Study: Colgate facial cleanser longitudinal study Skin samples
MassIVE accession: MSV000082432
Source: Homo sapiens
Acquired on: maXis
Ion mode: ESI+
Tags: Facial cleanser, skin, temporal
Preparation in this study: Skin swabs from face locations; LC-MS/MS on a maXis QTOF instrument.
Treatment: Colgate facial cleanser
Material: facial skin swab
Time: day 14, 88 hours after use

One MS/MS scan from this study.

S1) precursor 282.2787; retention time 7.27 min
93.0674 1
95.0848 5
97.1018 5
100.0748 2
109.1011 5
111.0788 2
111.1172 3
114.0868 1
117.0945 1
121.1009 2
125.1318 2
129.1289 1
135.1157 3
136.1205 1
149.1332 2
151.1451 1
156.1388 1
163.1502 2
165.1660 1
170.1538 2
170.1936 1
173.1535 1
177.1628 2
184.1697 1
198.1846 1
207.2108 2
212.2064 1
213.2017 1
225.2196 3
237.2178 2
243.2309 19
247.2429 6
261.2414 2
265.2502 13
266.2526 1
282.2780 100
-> Ion formula C18H36NO+; adduct and structure open.
